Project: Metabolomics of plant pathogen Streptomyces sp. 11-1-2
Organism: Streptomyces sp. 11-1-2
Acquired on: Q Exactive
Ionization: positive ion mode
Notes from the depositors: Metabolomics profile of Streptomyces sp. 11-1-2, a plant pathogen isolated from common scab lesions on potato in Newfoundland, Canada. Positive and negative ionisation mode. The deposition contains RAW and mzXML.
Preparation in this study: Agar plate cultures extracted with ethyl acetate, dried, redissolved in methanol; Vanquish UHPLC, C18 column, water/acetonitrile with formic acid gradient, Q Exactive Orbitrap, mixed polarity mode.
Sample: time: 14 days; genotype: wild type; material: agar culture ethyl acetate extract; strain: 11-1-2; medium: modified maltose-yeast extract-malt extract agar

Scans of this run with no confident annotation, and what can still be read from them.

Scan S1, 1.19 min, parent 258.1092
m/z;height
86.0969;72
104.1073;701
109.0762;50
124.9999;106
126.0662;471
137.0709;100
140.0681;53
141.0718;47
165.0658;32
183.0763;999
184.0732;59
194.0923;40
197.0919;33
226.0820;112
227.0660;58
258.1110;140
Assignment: Tentative composition C8H21NO6P+.

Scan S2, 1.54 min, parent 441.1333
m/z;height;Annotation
100.0761;158;C5H10NO+
144.9931;57;C3H6NaO3S+
146.9891;40;
210.0800;55;C7H16NO4S+
232.0614;999;
233.0650;138;
234.0567;760;
281.0034;49;
282.0092;196;C6H13NNaO6S2+
299.0133;89;
323.0134;75;
397.0490;57;
Assignment: Tentative composition C14H30N2NaO8S2+. Class: Oxazinanes. (p = 0.86)

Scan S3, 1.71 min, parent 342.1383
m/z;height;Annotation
70.0659;56;
72.9379;41;
73.0293;49;C3H5O2+
79.0220;47;
85.0289;999;C4H5O2+
86.0611;120;
90.9480;35;
91.0395;85;C3H7O3+
97.0289;334;C5H5O2+
99.0445;98;C5H7O2+
109.0291;85;C6H5O2+
127.0392;398;C6H7O3+
145.0496;754;C6H9O4+
150.9514;89;
163.0608;108;C6H11O5+
166.0732;74;
167.7898;38;
168.9619;76;C2HO9+
180.0879;52;C6H14NO5+
192.9627;44;
209.9654;62;
210.0790;856;
211.0837;61;
211.9637;42;
281.9094;72;
282.0089;235;
282.0354;336;
300.0424;359;
Assignment: Likely formula C12H20O10 ([M+NH4]+, ion C12H24NO10+). A better scan would help confirm this. (p = 0.79).
Possible structures for C12H20O10 [M+NH4]+ (probability): OCC1OC(OC2(CO)OC3COC2C3O)C(O)C(O)C1O (4%); OCC1OC(OC2C3COC(O3)C(O)C2O)C(O)C(O)C1O (3%); OCC1OC2OC3C(OC(CO)C(O)C3O)OC2C(O)C1O (3%); other (90%)
